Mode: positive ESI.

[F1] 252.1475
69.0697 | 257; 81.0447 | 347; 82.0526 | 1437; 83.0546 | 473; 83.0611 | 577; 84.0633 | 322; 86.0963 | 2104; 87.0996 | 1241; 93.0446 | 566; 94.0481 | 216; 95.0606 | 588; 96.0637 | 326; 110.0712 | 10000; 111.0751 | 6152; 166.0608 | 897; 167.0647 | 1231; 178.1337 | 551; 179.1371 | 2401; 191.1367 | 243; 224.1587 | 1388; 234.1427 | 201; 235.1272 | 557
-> By mass alone: 110.0712 C5H8N3+, 95.0606 C5H7N2+, 93.0446 C5H5N2+, 86.0963 C5H12N+. Possible markers: 110.0712 (histidine immonium), 86.0963 (leucine or isoleucine immonium). The spectrum may be mixed. Retention time: 2.1 min. CE 50.

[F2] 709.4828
86.0962 | 413 C5H12N+; 99.0326 | 206; 132.8391 | 196; 154.0846 | 528; 164.0683 | 301; 253.1515 | 1009 C11H22N2NaO3+; 267.1682 | 1177 C12H24N2NaO3+; 366.1868 | 157; 366.2362 | 10000 C17H33N3NaO4+; 367.2407 | 279; 556.8510 | 220
-> Ion formula probably C34H66N6NaO8+. Retention time: 2.2 min. CE 50.

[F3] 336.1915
55.0542 | 363; 72.0807 | 4250 C4H10N+; 83.0482 | 126; 84.0806 | 136; 86.0960 | 118; 103.0545 | 249; 120.0807 | 10000 C8H10N+; 121.9553 | 126; 189.1236 | 144; 219.1495 | 1137 C13H19N2O+ (loss of C4H7NO3); 316.7657 | 123
-> Likely formula C17H25N3O4 ([M+H]+, ion C17H26N3O4+). Retention time: 2.2 min. CE 50.
Structure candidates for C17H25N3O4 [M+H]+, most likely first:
- Phe-Val-Ala, CC(NC(=O)C(NC(=O)C(N)Cc1ccccc1)C(C)C)C(=O)O 30%
- Val-Phe-Ala, CC(NC(=O)C(Cc1ccccc1)NC(=O)C(N)C(C)C)C(=O)O 9%
- Val-Ala-Phe, CC(NC(=O)C(N)C(C)C)C(=O)NC(Cc1ccccc1)C(=O)O 4%
- not listed 57%

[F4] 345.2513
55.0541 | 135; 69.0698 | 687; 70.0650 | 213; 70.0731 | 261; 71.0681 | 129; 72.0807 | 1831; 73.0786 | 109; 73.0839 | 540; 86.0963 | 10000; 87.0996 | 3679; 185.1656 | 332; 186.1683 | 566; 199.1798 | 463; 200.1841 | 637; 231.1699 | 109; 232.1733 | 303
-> By mass alone: 86.0963 C5H12N+, 72.0807 C4H10N+, 69.0698 C5H9+. Possible markers: 86.0963 (leucine or isoleucine immonium). The spectrum may be mixed. Retention time: 2.2 min. CE 50.

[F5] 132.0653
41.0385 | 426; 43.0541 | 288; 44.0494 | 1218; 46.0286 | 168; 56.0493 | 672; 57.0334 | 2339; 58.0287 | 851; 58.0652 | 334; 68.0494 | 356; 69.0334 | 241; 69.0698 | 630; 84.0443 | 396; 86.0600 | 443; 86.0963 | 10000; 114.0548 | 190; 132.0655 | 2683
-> The ion is C5H10NO3+. Much of the strong signal is not assigned to this ion. The spectrum may be mixed. Retention time: 2.2 min. CE 50.

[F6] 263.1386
56.0494 | 5840 C3H6N+; 61.0106 | 4231; 69.0699 | 460 C5H9+ (loss of C9H10N2O3); 70.0650 | 10000 C4H8N+ (loss of C10H11NO3); 74.0598 | 351; 84.0444 | 119; 86.0963 | 5015 C5H12N+ (loss of C9H7NO3); 103.0541 | 208; 104.0528 | 3845; 116.0707 | 1465 C5H10NO2+ (loss of C9H9NO); 120.0807 | 2666 C8H10N+ (loss of C6H9NO3); 132.1017 | 220; 133.0327 | 106; 136.0755 | 147; 141.1020 | 143; 150.0582 | 182; 169.1338 | 220; 172.1158 | 200; 215.1399 | 236; 263.1410 | 121 C14H19N2O3+ (precursor)
-> Ion formula probably C14H19N2O3+. Possibly formed in the source. The spectrum may be mixed. Retention time: 2.2 min. CE 50.

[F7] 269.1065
56.0495 | 1143 C3H6N+; 61.0106 | 638 C2H5S+; 81.0449 | 1024 C4H5N2+ (loss of C7H12N2O2S); 82.0524 | 1819; 83.0605 | 900 C4H7N2+ (loss of C7H10N2O2S); 95.0605 | 1743 C5H7N2+ (loss of C6H10N2O2S); 109.0760 | 2362 C6H9N2+ (loss of C5H8N2O2S); 110.0712 | 10000 C5H8N3+ (loss of C6H9NO2S); 120.0557 | 948 C6H6N3+ (loss of C5H11NO2S); 123.0915 | 1991 C7H11N2+ (loss of C4H6N2O2S); 135.0917 | 625 C8H11N2+ (loss of C3H6N2O2S); 148.0870 | 3093 C8H10N3+ (loss of C3H7NO2S); 165.0772 | 1179 C7H9N4O+ (loss of C4H8OS); 166.0605 | 826 C7H8N3O2+ (loss of C4H9NS); 176.0818 | 862 C9H10N3O+ (loss of C2H7NOS); 179.1546 | 3579; 193.0722 | 645 C8H9N4O2+ (loss of C3H8S); 193.1081 | 1958 C9H13N4O+ (loss of C2H4OS); 196.0904 | 968 C9H14N3S+ (loss of C2H3NO2); 221.1034 | 2844 C10H13N4O2+ (loss of CH4S); 241.1119 | 771 C10H17N4OS+ (loss of CO); 269.1062 | 3042 C11H17N4O2S+ (precursor)
-> Ion formula probably C11H17N4O2S+. Class: Carboxylic acids and derivatives. Retention time: 2.2 min. CE 50.

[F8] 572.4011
69.9384 | 172; 70.0650 | 10000 C4H8N+; 72.0808 | 621 C4H10N+; 86.0963 | 3247 C5H12N+; 116.0705 | 496 C5H10NO2+; 183.1499 | 174; 185.1650 | 358; 187.9648 | 159; 199.1810 | 687 C11H23N2O+; 216.0341 | 189; 227.1759 | 209; 229.1545 | 3088 C11H21N2O3+; 551.1252 | 171
-> Ion formula probably C28H54N5O7+. This scan alone may not settle the call. Retention time: 2.2 min. CE 50.

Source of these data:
Sample origin: Escherichia coli
MS platform: Thermo Orbitrap Exploris 240
Time: 0 h
Strain: clinical isolate
Material: culture supernatant
Dose: 4x MIC
Title: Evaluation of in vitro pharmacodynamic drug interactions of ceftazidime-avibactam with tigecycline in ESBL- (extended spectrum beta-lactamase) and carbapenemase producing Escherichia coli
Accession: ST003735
